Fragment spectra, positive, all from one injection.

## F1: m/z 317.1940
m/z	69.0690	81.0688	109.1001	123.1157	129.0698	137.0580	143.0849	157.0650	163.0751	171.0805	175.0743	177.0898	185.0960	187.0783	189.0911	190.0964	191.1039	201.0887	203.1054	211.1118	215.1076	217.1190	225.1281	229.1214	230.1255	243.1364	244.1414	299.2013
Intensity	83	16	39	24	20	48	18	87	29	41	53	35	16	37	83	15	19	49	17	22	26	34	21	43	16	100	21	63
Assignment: Likely calcium adduct ion: CaC11H32N3O3Na+. RT = 15.9 min

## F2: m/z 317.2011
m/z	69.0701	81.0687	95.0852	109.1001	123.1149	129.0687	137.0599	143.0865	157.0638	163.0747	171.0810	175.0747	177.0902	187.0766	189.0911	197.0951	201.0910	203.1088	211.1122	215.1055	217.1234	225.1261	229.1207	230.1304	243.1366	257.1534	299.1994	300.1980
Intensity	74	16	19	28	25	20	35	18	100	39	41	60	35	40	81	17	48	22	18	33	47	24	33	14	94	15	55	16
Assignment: Likely calcium adduct ion: CaC11H32N3O3Na+. RT = 16.0 min

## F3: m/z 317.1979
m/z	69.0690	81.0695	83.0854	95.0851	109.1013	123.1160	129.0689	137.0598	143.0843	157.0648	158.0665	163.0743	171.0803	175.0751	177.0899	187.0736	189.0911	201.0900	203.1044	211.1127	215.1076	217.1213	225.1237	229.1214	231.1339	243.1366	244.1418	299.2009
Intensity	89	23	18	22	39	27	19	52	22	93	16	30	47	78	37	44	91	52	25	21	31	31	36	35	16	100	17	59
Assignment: Likely calcium adduct ion: CaC11H32N3O3Na+. RT = 16.0 min

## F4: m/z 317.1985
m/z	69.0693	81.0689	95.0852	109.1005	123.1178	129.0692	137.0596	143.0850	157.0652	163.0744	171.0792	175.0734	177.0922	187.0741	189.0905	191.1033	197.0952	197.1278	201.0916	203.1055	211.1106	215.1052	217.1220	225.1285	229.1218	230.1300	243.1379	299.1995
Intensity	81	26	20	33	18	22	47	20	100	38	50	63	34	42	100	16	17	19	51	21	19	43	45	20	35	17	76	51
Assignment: Likely calcium adduct ion: CaC11H32N3O3Na+. RT = 16.0 min

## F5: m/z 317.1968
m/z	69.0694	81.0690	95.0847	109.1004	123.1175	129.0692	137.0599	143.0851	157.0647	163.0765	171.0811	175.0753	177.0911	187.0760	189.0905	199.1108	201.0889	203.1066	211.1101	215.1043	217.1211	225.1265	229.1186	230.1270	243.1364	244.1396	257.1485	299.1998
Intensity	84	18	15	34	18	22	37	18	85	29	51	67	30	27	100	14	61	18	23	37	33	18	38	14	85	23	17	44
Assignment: Likely calcium adduct ion: CaC11H32N3O3Na+. RT = 16.0 min

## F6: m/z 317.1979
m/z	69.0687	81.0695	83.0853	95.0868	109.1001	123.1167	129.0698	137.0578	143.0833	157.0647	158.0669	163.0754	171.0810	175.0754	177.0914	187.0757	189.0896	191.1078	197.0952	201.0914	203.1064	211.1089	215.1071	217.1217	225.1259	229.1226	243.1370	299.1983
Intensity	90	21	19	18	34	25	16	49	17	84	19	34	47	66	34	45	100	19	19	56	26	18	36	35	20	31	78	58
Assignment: Likely calcium adduct ion: CaC11H32N3O3Na+. RT = 16.0 min

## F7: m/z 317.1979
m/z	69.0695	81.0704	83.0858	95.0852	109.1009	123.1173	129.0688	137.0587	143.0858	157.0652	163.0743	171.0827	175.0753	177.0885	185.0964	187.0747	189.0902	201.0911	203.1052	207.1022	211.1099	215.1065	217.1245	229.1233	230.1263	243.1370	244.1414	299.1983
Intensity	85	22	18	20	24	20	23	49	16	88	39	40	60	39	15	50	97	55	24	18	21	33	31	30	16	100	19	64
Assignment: Likely calcium adduct ion: CaC11H32N3O3Na+. RT = 16.0 min

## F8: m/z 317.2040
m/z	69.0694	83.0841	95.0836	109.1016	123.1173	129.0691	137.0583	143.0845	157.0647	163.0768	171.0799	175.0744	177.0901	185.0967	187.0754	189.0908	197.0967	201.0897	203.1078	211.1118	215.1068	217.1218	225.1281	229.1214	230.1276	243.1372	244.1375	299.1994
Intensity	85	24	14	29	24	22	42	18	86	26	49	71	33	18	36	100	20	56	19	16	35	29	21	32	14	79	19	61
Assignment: Likely calcium adduct ion: CaC15H33O4+. RT = 16.0 min

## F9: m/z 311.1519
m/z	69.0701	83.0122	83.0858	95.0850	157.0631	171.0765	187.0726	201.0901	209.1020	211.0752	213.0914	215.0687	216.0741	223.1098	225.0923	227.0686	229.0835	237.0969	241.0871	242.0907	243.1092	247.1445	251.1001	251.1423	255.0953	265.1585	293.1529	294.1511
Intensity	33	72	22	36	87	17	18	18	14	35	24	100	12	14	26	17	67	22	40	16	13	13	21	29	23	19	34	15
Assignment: Likely calcium adduct ion: CaC15H27O4+. RT = 16.6 min

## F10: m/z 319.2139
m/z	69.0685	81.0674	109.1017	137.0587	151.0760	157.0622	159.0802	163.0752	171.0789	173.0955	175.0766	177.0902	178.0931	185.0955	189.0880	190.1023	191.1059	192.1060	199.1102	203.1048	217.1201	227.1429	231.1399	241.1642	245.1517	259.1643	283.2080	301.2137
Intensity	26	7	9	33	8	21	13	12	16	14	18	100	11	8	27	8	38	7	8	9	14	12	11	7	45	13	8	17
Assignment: Likely calcium adduct ion: CaC13H33N3O3+. RT = 16.7 min

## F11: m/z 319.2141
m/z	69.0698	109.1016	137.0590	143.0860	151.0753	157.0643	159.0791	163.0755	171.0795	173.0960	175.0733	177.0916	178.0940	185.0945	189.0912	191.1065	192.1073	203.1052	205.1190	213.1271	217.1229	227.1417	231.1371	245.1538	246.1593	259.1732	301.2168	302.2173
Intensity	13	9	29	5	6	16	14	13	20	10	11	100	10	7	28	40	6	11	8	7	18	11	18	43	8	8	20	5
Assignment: Likely calcium adduct ion: CaC13H33N3O3+. RT = 16.7 min

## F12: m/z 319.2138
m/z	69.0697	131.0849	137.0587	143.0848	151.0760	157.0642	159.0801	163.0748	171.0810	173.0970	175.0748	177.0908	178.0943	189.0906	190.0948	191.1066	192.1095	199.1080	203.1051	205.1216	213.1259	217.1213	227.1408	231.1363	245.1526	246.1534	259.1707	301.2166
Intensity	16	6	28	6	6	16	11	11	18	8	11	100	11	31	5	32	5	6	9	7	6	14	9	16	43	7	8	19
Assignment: Likely calcium adduct ion: CaC13H33N3O3+. RT = 16.7 min

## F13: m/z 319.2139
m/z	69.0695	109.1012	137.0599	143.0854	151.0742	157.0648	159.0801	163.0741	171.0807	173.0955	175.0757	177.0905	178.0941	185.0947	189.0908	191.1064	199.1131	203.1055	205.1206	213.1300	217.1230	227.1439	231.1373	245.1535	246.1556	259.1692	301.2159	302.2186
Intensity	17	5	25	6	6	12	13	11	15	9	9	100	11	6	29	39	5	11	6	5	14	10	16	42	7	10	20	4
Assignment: Likely calcium adduct ion: CaC13H33N3O3+. RT = 16.7 min

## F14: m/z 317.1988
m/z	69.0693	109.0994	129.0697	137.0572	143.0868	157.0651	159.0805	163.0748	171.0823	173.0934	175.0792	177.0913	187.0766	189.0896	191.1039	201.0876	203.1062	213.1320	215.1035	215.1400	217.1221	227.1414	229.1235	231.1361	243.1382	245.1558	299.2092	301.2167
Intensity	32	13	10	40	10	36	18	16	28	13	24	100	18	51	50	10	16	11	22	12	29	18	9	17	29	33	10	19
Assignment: Likely calcium adduct ion: CaC15H33O4+. RT = 17.0 min

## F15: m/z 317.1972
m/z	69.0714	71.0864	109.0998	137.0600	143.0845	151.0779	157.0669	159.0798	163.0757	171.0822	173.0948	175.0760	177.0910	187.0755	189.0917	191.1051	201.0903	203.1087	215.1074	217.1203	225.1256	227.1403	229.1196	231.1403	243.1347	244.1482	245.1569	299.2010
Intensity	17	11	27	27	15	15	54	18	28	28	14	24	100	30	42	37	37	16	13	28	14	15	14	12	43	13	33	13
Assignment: Likely calcium adduct ion: CaC15H33O4+. RT = 17.0 min

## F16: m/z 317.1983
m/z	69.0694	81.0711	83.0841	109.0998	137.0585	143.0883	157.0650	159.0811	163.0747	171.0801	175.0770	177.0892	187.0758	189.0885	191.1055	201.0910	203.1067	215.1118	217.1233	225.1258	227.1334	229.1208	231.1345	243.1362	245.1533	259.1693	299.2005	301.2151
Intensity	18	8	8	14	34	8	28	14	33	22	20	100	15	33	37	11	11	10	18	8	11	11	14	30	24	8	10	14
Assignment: Likely calcium adduct ion: CaC15H33O4+. RT = 17.0 min

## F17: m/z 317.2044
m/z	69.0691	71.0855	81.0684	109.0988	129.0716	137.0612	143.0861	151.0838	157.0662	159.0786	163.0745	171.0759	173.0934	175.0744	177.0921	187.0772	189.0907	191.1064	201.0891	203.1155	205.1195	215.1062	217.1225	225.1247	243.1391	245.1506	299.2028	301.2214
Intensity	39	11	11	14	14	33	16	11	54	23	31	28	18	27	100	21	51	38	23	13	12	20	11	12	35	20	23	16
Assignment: Likely calcium adduct ion: CaC15H33O4+. RT = 17.0 min

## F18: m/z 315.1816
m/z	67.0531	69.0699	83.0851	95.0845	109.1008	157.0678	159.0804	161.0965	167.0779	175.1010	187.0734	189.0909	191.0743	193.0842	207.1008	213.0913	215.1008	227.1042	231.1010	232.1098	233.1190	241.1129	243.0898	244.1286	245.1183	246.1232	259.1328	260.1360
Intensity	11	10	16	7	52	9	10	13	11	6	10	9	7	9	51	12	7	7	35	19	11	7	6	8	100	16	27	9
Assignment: Reads as metal adduct ion. RT = 17.6 min

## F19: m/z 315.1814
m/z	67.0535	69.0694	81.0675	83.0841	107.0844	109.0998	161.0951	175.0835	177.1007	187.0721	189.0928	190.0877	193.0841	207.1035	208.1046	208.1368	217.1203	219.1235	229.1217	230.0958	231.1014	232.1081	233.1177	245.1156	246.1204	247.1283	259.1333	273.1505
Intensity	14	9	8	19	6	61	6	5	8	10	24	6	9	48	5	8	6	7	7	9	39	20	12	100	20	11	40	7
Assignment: Reads as metal adduct ion. RT = 17.6 min

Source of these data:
Source: Eremophila duttonii
Mass spectrometer: micrOTOF-Q II
Preparation in this study: Leaf material extracted (weight normalised), 50% acetonitrile extract, LC-MS/MS on micrOTOF-Q II, used for feature-based molecular networking.
Run details: setting: eremean; material: leaf extract; phylogenetic clade: h
Data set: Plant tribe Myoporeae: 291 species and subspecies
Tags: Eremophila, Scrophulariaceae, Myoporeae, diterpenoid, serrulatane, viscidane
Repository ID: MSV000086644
